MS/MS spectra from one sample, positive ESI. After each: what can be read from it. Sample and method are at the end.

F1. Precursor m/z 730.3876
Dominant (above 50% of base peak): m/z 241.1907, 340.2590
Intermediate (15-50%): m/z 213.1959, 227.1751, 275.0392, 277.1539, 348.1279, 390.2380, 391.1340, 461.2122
No annotation. RT 5.8 min.

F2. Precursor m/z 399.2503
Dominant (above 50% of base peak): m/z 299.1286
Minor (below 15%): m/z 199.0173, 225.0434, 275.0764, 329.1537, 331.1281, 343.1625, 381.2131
The ion is C18H40O7P+. This scan alone may not settle the call. Much of the strong signal is not assigned to this ion. RT 6.1 min.

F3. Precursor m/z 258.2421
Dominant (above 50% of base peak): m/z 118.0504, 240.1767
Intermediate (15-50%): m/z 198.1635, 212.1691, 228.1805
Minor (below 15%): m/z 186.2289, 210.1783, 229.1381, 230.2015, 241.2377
Best ion formula, uncertain: C15H32NO2+. Much of the strong signal is not assigned to this ion. RT 5.7 min.

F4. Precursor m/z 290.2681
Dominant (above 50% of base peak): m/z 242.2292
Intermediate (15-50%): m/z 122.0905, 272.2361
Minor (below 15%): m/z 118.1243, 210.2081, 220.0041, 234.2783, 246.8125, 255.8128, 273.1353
Best ion formula, uncertain: C16H36NO3+. This scan alone may not settle the call. Much of the strong signal is not assigned to this ion. RT 5.8 min.

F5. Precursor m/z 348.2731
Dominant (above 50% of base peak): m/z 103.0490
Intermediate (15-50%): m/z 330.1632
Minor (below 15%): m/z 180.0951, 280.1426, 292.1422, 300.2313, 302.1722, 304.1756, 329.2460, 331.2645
Best ion formula, uncertain: C18H38NO5+. This scan alone may not settle the call. Much of the strong signal is not assigned to this ion. RT 5.6 min.

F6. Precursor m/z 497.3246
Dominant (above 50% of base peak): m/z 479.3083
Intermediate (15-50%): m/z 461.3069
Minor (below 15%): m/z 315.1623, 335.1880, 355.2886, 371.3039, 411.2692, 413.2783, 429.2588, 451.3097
The ion is C31H45O5+. This scan alone may not settle the call. RT 5.6 min.

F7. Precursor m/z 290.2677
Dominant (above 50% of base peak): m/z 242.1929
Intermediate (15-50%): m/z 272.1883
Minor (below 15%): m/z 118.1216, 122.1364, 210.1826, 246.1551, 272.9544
Best ion formula, uncertain: C16H36NO3+. Much of the strong signal is not assigned to this ion. RT 5.3 min.

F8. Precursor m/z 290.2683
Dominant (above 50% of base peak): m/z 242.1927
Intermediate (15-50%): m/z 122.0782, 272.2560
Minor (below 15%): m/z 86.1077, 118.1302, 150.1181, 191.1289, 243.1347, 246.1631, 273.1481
Best ion formula, uncertain: C16H36NO3+. This scan alone may not settle the call. Much of the strong signal is not assigned to this ion. RT 6.0 min.

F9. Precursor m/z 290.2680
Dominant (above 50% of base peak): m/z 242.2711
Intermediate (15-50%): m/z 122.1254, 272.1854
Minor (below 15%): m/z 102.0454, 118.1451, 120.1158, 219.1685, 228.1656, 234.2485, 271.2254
Best ion formula, uncertain: C16H36NO3+. This scan alone may not settle the call. RT 5.7 min.

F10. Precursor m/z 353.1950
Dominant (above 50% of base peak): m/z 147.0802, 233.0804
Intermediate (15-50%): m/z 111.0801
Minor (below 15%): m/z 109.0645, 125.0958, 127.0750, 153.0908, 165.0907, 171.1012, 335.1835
Likely formula C19H28O6 ([M+H]+, ion C19H29O6+). RT 6.0 min.

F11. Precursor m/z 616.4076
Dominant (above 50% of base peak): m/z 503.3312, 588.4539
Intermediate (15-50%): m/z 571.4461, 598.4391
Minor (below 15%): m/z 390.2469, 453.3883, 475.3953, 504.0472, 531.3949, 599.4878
The ion is C33H54N5O6+. This scan alone may not settle the call. Much of the strong signal is not assigned to this ion. RT 5.9 min.

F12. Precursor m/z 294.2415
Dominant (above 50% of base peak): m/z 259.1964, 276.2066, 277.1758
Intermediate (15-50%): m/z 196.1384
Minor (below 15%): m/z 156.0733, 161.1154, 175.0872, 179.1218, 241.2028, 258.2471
The ion is C18H32NO2+. This scan alone may not settle the call. Much of the strong signal is not assigned to this ion. RT 5.3 min.

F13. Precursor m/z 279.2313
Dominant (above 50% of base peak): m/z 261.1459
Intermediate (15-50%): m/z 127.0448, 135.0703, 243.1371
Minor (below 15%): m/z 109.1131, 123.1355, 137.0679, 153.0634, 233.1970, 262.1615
The ion is C18H31O2+. This scan alone may not settle the call. Much of the strong signal is not assigned to this ion. RT 5.9 min.

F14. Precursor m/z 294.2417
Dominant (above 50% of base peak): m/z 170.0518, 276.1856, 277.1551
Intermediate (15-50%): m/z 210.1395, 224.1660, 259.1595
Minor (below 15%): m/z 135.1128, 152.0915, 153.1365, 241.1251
The ion is C18H32NO2+. This scan alone may not settle the call. Much of the strong signal is not assigned to this ion. RT 5.7 min.

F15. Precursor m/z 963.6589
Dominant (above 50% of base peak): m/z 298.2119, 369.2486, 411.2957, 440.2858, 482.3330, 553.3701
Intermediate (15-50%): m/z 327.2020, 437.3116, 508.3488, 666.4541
Likely formula C24H43N5O5 ([2M+H]+, ion C48H87N10O10+). This ion alone may not settle the call. RT 5.8 min.
Assigned peaks: m/z 298.2119 C15H28N3O3+

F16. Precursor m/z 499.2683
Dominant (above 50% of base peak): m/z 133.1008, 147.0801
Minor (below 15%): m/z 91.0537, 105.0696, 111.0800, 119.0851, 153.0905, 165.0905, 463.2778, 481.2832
Best ion formula, uncertain: C29H39O7+. RT 5.9 min.
Assigned peaks: m/z 91.0537 C7H7+ | m/z 119.0851 C9H11+ | m/z 133.1008 C10H13+ | m/z 147.0801 C10H11O+ | m/z 153.0905 C9H13O2+

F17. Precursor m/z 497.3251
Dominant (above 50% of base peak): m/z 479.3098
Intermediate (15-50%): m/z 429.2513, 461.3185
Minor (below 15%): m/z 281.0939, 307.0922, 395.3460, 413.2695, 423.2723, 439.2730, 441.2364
The ion is C31H45O5+. This scan alone may not settle the call. RT 5.9 min.

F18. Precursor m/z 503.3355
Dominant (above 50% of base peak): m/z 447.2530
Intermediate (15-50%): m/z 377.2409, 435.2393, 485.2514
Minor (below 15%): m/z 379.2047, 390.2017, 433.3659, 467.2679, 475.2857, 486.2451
The ion is C30H47O6+. This scan alone may not settle the call. Much of the strong signal is not assigned to this ion. RT 5.7 min.

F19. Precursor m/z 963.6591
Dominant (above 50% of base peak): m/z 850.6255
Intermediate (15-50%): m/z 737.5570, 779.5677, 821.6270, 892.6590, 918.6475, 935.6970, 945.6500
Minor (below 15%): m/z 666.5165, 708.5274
Likely formula C24H43N5O5 ([2M+H]+, ion C48H87N10O10+). This ion alone may not settle the call. RT 5.6 min.
Assigned peaks: m/z 892.6590 C46H86N9O8+ (C2HNO2 lost) | m/z 945.6500 C48H85N10O9+ (H2O lost)

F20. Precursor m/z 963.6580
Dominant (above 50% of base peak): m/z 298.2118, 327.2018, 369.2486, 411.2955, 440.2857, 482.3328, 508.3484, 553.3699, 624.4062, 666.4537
Likely formula C24H43N5O5 ([2M+H]+, ion C48H87N10O10+). This ion alone may not settle the call. RT 5.5 min.
Assigned peaks: m/z 298.2118 C15H28N3O3+

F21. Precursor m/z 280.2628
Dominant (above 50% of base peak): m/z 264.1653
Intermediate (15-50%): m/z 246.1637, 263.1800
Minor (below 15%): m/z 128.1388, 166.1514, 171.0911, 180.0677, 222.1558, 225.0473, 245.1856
The ion is C18H34NO+. This scan alone may not settle the call. Much of the strong signal is not assigned to this ion. RT 6.0 min.

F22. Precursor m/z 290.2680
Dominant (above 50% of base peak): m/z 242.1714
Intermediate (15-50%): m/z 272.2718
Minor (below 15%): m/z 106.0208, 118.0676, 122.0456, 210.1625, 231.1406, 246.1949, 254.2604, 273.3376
Best ion formula, uncertain: C16H36NO3+. This scan alone may not settle the call. Much of the strong signal is not assigned to this ion. RT 5.5 min.

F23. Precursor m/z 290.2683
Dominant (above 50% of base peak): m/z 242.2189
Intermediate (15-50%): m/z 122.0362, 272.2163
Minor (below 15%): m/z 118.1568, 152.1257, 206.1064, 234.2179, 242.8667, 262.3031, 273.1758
Best ion formula, uncertain: C16H36NO3+. This scan alone may not settle the call. Much of the strong signal is not assigned to this ion. RT 6.1 min.

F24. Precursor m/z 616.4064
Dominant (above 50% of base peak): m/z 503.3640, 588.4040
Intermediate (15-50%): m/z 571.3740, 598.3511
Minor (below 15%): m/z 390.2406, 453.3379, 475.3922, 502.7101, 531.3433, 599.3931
The ion is C33H54N5O6+. This scan alone may not settle the call. RT 5.7 min.

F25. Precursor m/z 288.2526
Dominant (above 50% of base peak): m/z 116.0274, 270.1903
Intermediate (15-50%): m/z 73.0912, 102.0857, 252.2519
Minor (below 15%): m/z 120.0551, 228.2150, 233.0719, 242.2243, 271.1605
Best ion formula, uncertain: C16H34NO3+. Much of the strong signal is not assigned to this ion. RT 5.6 min.

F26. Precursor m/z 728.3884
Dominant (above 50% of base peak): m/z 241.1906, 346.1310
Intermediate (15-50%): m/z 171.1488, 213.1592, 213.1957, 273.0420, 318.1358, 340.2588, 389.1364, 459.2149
Low-mass fragments fit 171.1488 C9H19N2O+. RT 5.7 min.

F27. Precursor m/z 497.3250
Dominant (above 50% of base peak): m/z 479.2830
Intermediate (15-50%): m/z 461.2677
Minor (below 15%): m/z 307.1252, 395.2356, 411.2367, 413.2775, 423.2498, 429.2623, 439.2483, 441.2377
The ion is C31H45O5+. This scan alone may not settle the call. Much of the strong signal is not assigned to this ion. RT 6.0 min.

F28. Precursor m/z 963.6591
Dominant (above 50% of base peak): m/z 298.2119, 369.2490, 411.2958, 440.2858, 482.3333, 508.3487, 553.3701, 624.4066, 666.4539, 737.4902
Likely formula C24H43N5O5 ([2M+H]+, ion C48H87N10O10+). This ion alone may not settle the call. RT 5.6 min.
Assigned peaks: m/z 298.2119 C15H28N3O3+

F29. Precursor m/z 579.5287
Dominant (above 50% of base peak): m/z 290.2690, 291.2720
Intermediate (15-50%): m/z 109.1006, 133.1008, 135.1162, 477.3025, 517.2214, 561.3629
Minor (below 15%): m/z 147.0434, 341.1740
The ion at 290.2690 would be the monomer if this is a proton-bound dimer. Low-mass fragments fit 135.1162 C10H15+, 133.1008 C10H13+, 109.1006 C8H13+. RT 5.4 min.

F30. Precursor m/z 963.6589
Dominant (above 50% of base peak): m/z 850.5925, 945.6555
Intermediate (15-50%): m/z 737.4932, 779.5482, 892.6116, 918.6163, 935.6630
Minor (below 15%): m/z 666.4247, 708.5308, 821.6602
Likely formula C24H43N5O5 ([2M+H]+, ion C48H87N10O10+). This ion alone may not settle the call. RT 5.8 min.
Assigned peaks: m/z 737.4932 C40H69N2O10+ | m/z 850.5925 C46H76N9O6+ (C2H11NO4 lost) | m/z 892.6116 C46H82N7O10+ (C2H5N3 lost) | m/z 935.6630 C47H87N10O9+ (CO lost)

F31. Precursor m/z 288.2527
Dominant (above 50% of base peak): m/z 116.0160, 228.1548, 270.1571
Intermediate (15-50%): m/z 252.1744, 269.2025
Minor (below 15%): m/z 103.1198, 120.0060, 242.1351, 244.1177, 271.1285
Best ion formula, uncertain: C16H34NO3+. Much of the strong signal is not assigned to this ion. RT 5.4 min.

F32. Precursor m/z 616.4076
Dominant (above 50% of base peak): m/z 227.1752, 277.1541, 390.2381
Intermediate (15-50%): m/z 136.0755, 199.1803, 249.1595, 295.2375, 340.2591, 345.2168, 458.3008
Likely formula C33H53N5O6 ([M+H]+, ion C33H54N5O6+). RT 5.8 min.
Assigned peaks: m/z 136.0755 C8H10NO+ | m/z 199.1803 C11H23N2O+ | m/z 227.1752 C12H23N2O2+ | m/z 249.1595 C14H21N2O2+ | m/z 277.1541 C15H21N2O3+ | m/z 295.2375 C17H31N2O2+ | m/z 340.2591 C18H34N3O3+ | m/z 345.2168 C20H29N2O3+ | m/z 390.2381 C21H32N3O4+ | m/z 458.3008 C26H40N3O4+ (C7H14N2O2 lost)

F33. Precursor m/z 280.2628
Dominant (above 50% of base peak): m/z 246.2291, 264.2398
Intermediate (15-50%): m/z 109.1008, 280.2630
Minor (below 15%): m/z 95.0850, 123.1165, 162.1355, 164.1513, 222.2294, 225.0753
The ion is C18H34NO+. This scan alone may not settle the call. Much of the strong signal is not assigned to this ion. RT 6.0 min.

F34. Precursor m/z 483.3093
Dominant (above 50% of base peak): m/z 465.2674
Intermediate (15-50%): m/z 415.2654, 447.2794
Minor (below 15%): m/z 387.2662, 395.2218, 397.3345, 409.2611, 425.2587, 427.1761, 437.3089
The ion is C30H43O5+. This scan alone may not settle the call. Much of the strong signal is not assigned to this ion. RT 5.8 min.

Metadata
Source given for the study: soil microbial community
Acquired on: LTQ Orbitrap Velos Pro
Treatment: rewetting with water to 19% gravimetric water
Material: arid grassland soil
Time: 90 min after wet-up
Method: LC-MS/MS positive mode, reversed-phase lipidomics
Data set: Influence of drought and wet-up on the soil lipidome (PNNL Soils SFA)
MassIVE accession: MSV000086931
